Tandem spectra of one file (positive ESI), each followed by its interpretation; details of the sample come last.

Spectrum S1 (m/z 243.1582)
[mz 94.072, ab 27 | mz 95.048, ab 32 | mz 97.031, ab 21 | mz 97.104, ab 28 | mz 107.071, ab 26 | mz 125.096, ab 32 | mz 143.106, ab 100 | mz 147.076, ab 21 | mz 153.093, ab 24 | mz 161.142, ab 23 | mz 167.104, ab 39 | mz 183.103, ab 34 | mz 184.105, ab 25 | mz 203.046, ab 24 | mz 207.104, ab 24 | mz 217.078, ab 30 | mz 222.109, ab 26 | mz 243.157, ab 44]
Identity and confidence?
Best ion formula, uncertain: C13H23O4+. A better scan would help confirm this. Retention 2.9 min.

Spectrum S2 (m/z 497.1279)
[mz 138.089, ab 5 | mz 141.048, ab 6 | mz 143.118, ab 5 | mz 156.084, ab 6 | mz 165.092, ab 6, label C10H13O2+ | mz 167.050, ab 5, label C12H7O+ | mz 180.802, ab 6 | mz 181.050, ab 100, label C9H9O4+ | mz 182.049, ab 12 | mz 199.060, ab 12, label C9H11O5+ | mz 250.084, ab 6 | mz 255.091, ab 6 | mz 267.162, ab 8 | mz 325.085, ab 8 | mz 326.092, ab 6 | mz 343.101, ab 12, label C15H19O9+ | mz 494.756, ab 7 | mz 495.181, ab 6]
What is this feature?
Best ion formula, uncertain: C22H25O13+. Retention 3.0 min.
Possible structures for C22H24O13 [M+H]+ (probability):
  0.09 COc1cc(C(=O)OCC2OC(Oc3ccc(O)c(C(=O)O)c3)C(O)C(O)C2O)cc(OC)c1O
  0.04 COc1cc(C(=O)OCC2OC(OC(=O)c3ccc(O)c(O)c3)C(O)C(O)C2O)cc(OC)c1O (in silico)
  0.03 COc1cc(C(=O)OCC2OC(Oc3cc(C(=O)O)ccc3O)C(O)C(O)C2O)cc(OC)c1O
  0.84 not listed

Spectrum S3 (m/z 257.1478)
[mz 83.048, ab 20, label C5H7O+ | mz 98.975, ab 23 | mz 111.080, ab 95, label C7H11O+ | mz 112.087, ab 20 | mz 125.105, ab 22 | mz 129.065, ab 100, label C5H9N2O2+ | mz 130.067, ab 19 | mz 138.140, ab 23 | mz 144.011, ab 18 | mz 151.076, ab 25, label C9H11O2+ | mz 163.078, ab 18 | mz 168.058, ab 19 | mz 181.156, ab 19 | mz 192.077, ab 23 | mz 235.091, ab 19 | mz 240.113, ab 24 | mz 243.119, ab 19 | mz 257.146, ab 38]
Which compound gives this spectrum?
Likely formula C12H20N2O4 ([M+H]+, ion C12H21N2O4+). A better scan would help confirm this. Retention 2.8 min.

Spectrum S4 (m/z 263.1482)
[mz 97.101, ab 24, label C7H13+ | mz 98.104, ab 10 | mz 125.098, ab 30, label C8H13O+ | mz 135.079, ab 8, label C9H11O+ | mz 171.097, ab 14 | mz 189.112, ab 54, label C9H17O4+ loss of C3H6O2 | mz 190.118, ab 13 | mz 191.148, ab 10 | mz 209.155, ab 11 | mz 227.090, ab 10 | mz 227.128, ab 72, label C12H19O4+ loss of 2 H2O | mz 227.164, ab 29 | mz 243.906, ab 9 | mz 245.139, ab 100, label C12H21O5+ loss of H2O | mz 245.171, ab 10 | mz 246.142, ab 22 | mz 247.146, ab 13 | mz 253.129, ab 11]
Which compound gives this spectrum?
Best ion formula, uncertain: C12H23O6+. A better scan would help confirm this. Retention 3.0 min.

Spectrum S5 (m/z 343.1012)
[mz 85.029, ab 6, label C4H5O2+ | mz 98.032, ab 7 | mz 145.057, ab 5 | mz 163.077, ab 6 | mz 173.078, ab 5 | mz 181.051, ab 100, label C9H9O4+ | mz 183.037, ab 6 | mz 199.059, ab 12, label C9H11O5+ | mz 237.091, ab 7 | mz 288.170, ab 5 | mz 290.181, ab 5 | mz 309.164, ab 5 | mz 309.195, ab 5 | mz 323.265, ab 6 | mz 325.095, ab 8, label C15H17O8+ loss of H2O | mz 326.097, ab 6 | mz 341.190, ab 6 | mz 343.099, ab 15, label C15H19O9+ precursor]
Annotation?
Best ion formula, uncertain: C15H19O9+. A better scan would help confirm this. Retention 2.9 min.

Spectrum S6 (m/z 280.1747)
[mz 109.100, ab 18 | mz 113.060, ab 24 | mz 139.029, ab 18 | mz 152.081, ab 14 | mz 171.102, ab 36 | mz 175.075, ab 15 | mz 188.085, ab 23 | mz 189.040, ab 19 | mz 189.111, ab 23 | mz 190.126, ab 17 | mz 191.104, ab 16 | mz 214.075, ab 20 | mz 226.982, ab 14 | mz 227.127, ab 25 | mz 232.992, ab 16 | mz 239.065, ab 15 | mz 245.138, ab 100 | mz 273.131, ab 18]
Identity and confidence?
Best ion formula, uncertain: C12H26NO6+. Retention 3.0 min.

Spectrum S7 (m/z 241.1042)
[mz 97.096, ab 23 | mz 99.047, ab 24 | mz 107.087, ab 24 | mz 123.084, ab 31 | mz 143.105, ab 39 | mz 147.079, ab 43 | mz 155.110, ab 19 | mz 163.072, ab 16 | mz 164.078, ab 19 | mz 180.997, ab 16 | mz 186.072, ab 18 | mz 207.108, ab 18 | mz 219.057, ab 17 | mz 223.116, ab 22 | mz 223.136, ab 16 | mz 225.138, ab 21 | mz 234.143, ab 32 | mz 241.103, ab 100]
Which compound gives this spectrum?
Best ion formula, uncertain: C10H18NaO5+. This ion alone may not settle the call. Much of the strong signal is not assigned to this ion. Retention 2.9 min.

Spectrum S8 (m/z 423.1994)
[mz 161.055, ab 13 | mz 163.074, ab 19, label C10H11O2+ | mz 167.070, ab 100, label C9H11O3+ | mz 173.060, ab 16, label C11H9O2+ | mz 181.095, ab 15 | mz 193.088, ab 19 | mz 233.119, ab 23, label C14H17O3+ | mz 237.114, ab 15, label C13H17O4+ | mz 263.069, ab 13 | mz 312.229, ab 12 | mz 324.139, ab 12 | mz 355.158, ab 32, label C21H23O5+ loss of CH8O3 | mz 356.124, ab 13 | mz 356.163, ab 14 | mz 387.182, ab 17, label C22H27O6+ loss of 2 H2O | mz 404.686, ab 15 | mz 405.187, ab 49, label C22H29O7+ loss of H2O | mz 407.189, ab 12]
Annotation?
Likely formula C22H30O8 ([M+H]+, ion C22H31O8+). A better scan would help confirm this. Retention 3.0 min.
Possible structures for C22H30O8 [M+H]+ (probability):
  0.27 5,5'-Dimethoxysecoisolariciresinol, COc1cc(CC(CO)C(CO)Cc2cc(OC)c(O)c(OC)c2)cc(OC)c1O
  0.73 not listed

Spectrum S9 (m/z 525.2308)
[mz 137.058, ab 100, label C8H9O2+ | mz 163.074, ab 36, label C10H11O2+ | mz 164.077, ab 15 | mz 181.044, ab 31 | mz 219.104, ab 15, label C13H15O3+ | mz 235.114, ab 16, label C17H15O+ | mz 245.138, ab 23, label C12H21O5+ | mz 267.155, ab 67 | mz 285.134, ab 14, label C14H21O6+ | mz 295.136, ab 42, label C12H23O8+ | mz 296.138, ab 21 | mz 300.179, ab 14 | mz 309.145, ab 58 | mz 327.159, ab 85, label C20H23O4+ | mz 328.165, ab 31 | mz 345.168, ab 70, label C20H25O5+ | mz 459.727, ab 15 | mz 522.792, ab 14]
Annotation?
Best ion formula, uncertain: C26H37O11+. Retention 3.0 min.
Possible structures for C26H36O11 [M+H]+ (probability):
  0.38 Secoisolariciresinol monoglucoside, COc1cc(CC(CO)C(COC2OC(CO)C(O)C(O)C2O)Cc2ccc(O)c(OC)c2)ccc1O
  0.08 COc1cc(CC(CO)C(CO)Cc2ccc(OC3OC(CO)C(O)C(O)C3O)c(OC)c2)ccc1O
  0.54 not listed

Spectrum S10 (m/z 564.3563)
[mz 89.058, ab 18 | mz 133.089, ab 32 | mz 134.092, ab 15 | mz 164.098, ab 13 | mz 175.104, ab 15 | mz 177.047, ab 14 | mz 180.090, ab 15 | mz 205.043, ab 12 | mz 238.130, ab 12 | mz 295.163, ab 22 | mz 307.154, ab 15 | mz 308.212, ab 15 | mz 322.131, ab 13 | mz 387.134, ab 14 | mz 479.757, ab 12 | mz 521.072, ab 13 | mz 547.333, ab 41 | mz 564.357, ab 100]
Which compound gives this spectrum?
Best ion formula, uncertain: C24H54NO13+. A better scan would help confirm this. Retention 2.9 min.

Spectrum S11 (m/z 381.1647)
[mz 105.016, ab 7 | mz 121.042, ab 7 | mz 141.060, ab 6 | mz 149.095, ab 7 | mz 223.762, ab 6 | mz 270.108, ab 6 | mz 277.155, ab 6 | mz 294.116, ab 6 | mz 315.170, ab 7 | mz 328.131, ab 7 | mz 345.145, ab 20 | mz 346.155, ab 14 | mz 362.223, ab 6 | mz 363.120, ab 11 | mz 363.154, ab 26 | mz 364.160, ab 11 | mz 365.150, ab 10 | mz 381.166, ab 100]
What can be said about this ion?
Neutral losses: H2O to 363.154, 2 H2O to 345.145. Retention 2.8 min.

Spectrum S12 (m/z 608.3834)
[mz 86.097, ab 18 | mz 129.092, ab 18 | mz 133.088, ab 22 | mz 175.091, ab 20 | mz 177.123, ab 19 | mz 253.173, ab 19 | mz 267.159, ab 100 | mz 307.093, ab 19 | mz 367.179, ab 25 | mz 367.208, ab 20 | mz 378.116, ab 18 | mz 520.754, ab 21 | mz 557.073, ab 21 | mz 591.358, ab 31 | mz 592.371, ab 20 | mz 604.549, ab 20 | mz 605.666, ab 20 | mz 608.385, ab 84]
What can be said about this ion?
Best ion formula, uncertain: C26H58NO14+. This spectrum alone may not be enough to confirm it. Retention 3.0 min.

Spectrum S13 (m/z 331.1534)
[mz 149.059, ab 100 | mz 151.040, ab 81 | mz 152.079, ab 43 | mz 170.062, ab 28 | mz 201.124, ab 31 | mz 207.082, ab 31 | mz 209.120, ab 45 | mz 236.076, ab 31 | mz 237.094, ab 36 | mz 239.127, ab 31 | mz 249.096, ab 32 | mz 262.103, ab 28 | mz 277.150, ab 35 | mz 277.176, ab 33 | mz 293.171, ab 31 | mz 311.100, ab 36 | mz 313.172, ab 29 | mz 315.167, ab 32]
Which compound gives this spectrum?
Best ion formula, uncertain: C19H23O5+. A better scan would help confirm this. Much of the strong signal is not assigned to this ion. Retention 2.9 min.

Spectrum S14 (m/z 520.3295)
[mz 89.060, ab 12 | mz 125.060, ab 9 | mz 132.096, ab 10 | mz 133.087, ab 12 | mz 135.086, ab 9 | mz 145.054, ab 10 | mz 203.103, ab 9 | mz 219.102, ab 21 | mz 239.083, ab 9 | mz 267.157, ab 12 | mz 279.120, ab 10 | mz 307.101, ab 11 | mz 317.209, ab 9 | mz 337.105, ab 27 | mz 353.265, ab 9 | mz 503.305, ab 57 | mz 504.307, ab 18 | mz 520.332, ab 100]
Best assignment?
Best ion formula, uncertain: C22H50NO12+. A better scan would help confirm this. Retention 2.8 min.

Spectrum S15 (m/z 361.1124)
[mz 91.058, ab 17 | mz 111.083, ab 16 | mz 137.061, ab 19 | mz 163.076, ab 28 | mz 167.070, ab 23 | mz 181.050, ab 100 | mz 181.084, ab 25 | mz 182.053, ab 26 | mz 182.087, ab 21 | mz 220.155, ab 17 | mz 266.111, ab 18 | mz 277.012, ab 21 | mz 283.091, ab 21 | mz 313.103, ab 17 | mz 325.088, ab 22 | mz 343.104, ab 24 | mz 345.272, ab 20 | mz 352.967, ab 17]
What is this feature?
Best ion formula, uncertain: C15H21O10+. A better scan would help confirm this. Much of the strong signal is not assigned to this ion. Retention 2.9 min.

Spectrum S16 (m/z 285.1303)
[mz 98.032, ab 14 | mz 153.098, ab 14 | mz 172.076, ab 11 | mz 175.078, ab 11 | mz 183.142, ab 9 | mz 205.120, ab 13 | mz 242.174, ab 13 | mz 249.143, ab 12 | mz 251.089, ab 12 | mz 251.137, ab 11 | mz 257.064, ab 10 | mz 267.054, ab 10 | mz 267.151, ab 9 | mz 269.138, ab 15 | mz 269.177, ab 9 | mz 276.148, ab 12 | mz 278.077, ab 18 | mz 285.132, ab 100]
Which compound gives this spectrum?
Composition C12H22NaO6+; not identified further. This ion alone may not settle the call. Retention 3.0 min.

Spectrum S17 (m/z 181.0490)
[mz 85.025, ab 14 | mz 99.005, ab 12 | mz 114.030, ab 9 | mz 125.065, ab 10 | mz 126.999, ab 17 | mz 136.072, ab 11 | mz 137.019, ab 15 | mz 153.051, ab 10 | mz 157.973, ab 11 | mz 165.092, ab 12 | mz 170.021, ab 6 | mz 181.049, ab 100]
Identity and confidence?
Best ion formula, uncertain: C9H9O4+. A better scan would help confirm this. Retention 2.9 min.

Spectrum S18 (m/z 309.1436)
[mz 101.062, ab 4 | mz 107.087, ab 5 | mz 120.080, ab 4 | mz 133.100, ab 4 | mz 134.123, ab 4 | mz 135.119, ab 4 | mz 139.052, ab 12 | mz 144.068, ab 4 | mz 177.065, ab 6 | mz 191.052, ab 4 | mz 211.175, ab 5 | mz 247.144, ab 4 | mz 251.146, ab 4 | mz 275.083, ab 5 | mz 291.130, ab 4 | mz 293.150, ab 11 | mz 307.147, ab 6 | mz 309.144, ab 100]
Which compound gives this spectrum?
Low-mass fragments fit 135.119 C10H15+, 107.087 C8H11+. Retention 2.8 min.

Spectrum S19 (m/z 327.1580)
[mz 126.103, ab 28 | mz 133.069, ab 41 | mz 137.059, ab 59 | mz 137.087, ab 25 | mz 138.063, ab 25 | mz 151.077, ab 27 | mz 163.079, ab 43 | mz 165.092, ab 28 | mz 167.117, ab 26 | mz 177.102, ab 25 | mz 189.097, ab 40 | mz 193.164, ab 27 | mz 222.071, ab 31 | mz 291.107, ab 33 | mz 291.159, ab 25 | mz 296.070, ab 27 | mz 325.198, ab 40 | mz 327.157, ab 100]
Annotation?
Best ion formula, uncertain: C20H23O4+. A better scan would help confirm this. Much of the strong signal is not assigned to this ion. Retention 3.0 min.

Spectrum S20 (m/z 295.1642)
[mz 91.054, ab 3, label C7H7+ | mz 93.070, ab 3, label C7H9+ | mz 95.062, ab 2, label C5H7N2+ | mz 97.064, ab 2, label C6H9O+ | mz 121.041, ab 2, label C6H5N2O+ | mz 123.042, ab 3, label C2H7N2O4+ | mz 135.082, ab 3, label C9H11O+ | mz 139.049, ab 18, label C6H7N2O2+ | mz 139.112, ab 4, label C9H15O+ | mz 140.054, ab 4 | mz 167.073, ab 3 | mz 176.096, ab 3 | mz 207.081, ab 3 | mz 225.093, ab 3 | mz 241.096, ab 2 | mz 277.114, ab 3 | mz 291.088, ab 3 | mz 295.165, ab 100, label C15H23N2O4+ precursor]
Annotation?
Likely formula C15H22N2O4 ([M+H]+, ion C15H23N2O4+). A better scan would help confirm this. Retention 3.1 min.

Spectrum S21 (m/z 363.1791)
[mz 118.087, ab 17 | mz 133.064, ab 20, label C9H9O+ | mz 137.060, ab 100, label C8H9O2+ | mz 138.063, ab 16 | mz 151.079, ab 15 | mz 151.110, ab 16, label C10H15O+ | mz 163.077, ab 56, label C10H11O2+ | mz 181.048, ab 28, label C9H9O4+ | mz 220.087, ab 27 | mz 232.072, ab 17 | mz 247.110, ab 18, label C18H15O+ | mz 249.168, ab 16 | mz 292.105, ab 17 | mz 295.131, ab 31, label C19H19O3+ loss of CH8O3 | mz 295.179, ab 20 | mz 296.142, ab 28 | mz 316.152, ab 18 | mz 327.160, ab 66, label C20H23O4+ loss of 2 H2O]
Best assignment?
Likely formula C20H26O6 ([M+H]+, ion C20H27O6+). Retention 3.0 min.
Possible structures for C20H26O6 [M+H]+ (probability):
  0.25 Secoisolariciresinol, COc1cc(CC(CO)C(CO)Cc2ccc(O)c(OC)c2)ccc1O
  0.13 COc1cc(CC(CO)C(CO)Cc2ccc(O)c(CO)c2)ccc1O
  0.13 Tetrahydrodehydrodiconiferyl alcohol, COc1cc(CC(CO)c2cc(CCCO)cc(OC)c2O)ccc1O
  0.49 not listed

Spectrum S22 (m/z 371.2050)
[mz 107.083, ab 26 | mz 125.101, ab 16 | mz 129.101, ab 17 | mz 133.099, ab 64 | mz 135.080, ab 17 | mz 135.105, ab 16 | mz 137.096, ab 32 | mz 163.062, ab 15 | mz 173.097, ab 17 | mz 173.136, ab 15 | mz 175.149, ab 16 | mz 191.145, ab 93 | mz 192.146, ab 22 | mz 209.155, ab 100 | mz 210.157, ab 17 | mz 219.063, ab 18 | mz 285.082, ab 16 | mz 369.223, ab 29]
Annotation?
Neutral losses: C6H10O5 to 209.155, C6H12O6 to 191.145. Retention 3.0 min.

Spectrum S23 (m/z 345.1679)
[mz 107.087, ab 16, label C8H11+ | mz 122.039, ab 14 | mz 125.047, ab 13 | mz 133.063, ab 40 | mz 137.060, ab 100, label C8H9O2+ | mz 138.067, ab 13 | mz 139.076, ab 11, label C8H11O2+ | mz 148.056, ab 15 | mz 149.059, ab 25, label C9H9O2+ | mz 151.071, ab 14 | mz 163.076, ab 71, label C10H11O2+ | mz 181.050, ab 26, label C9H9O4+ | mz 189.094, ab 18 | mz 190.095, ab 16 | mz 263.109, ab 28, label C18H15O2+ loss of C2H10O3 | mz 295.130, ab 46, label C19H19O3+ loss of CH6O2 | mz 296.136, ab 16 | mz 327.157, ab 51, label C20H23O4+ loss of H2O]
What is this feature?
Tentatively Secoisolariciresinol, COc1cc(CC(CO)C(CO)Cc2ccc(O)c(OC)c2)ccc1O (C20H26O6, [M+H-H2O]+). Likely class: Dibenzylbutane lignans. Retention 3.0 min.
Possible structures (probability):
  0.55 Secoisolariciresinol, COc1cc(CC(CO)C(CO)Cc2ccc(O)c(OC)c2)ccc1O as [M+H-H2O]+
  0.20 3,4-Divanillyltetrahydrofuran, COc1cc(CC2COCC2Cc2ccc(O)c(OC)c2)ccc1O as [M+H]+
  0.25 not listed

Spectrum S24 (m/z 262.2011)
[mz 109.100, ab 15, label C8H13+ | mz 123.080, ab 8, label C8H11O+ | mz 127.109, ab 24 | mz 139.057, ab 9 | mz 149.139, ab 9 | mz 151.111, ab 18, label C10H15O+ | mz 168.146, ab 8 | mz 189.106, ab 14 | mz 191.116, ab 16 | mz 201.132, ab 9 | mz 209.155, ab 31, label C13H21O2+ loss of 2 H2O + NH3 | mz 210.122, ab 9 | mz 210.155, ab 10 | mz 224.126, ab 9 | mz 227.093, ab 9 | mz 227.164, ab 100, label C13H23O3+ loss of H2O + NH3 | mz 228.169, ab 14 | mz 245.136, ab 14]
Annotation?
Best ion formula, uncertain: C13H28NO4+. Retention 2.9 min.

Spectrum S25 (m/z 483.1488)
[mz 97.027, ab 9, label C5H5O2+ | mz 151.037, ab 11 | mz 155.068, ab 8 | mz 171.042, ab 9, label C11H7O2+ | mz 181.050, ab 100, label C9H9O4+ | mz 182.052, ab 16 | mz 195.048, ab 8 | mz 231.064, ab 18, label C13H11O4+ | mz 232.069, ab 11 | mz 291.220, ab 10 | mz 295.089, ab 9 | mz 307.154, ab 8, label C17H23O5+ | mz 325.095, ab 21, label C15H17O8+ | mz 343.105, ab 17, label C15H19O9+ | mz 344.108, ab 14 | mz 358.164, ab 8 | mz 406.226, ab 9 | mz 481.257, ab 14]
Best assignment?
[M+H]+ of C22H26O12; a weak lead is 4-Hydroxy-2-methoxyphenol 1-O-(6-O-syringoyl)glucoside, COc1cc(O)ccc1OC1OC(COC(=O)c2cc(OC)c(O)c(OC)c2)C(O)C(O)C1O or something close to it. Likely class: Tannins. A better scan would help confirm this. Retention 2.9 min.
Possible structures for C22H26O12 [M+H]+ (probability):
  0.19 4-Hydroxy-2-methoxyphenol 1-O-(6-O-syringoyl)glucoside, COc1cc(O)ccc1OC1OC(COC(=O)c2cc(OC)c(O)c(OC)c2)C(O)C(O)C1O
  0.16 COc1cc(OC2OC(COC(=O)c3cc(OC)c(O)c(OC)c3)C(O)C(O)C2O)ccc1O
  0.65 not listed

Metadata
Organism or sample type: Homo sapiens
Mass spectrometer: maXis
Time: Week 12
Material: skin swab, armpit
Method: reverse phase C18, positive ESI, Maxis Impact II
Clinical group: healthy
Data set: Lululemon clothes study
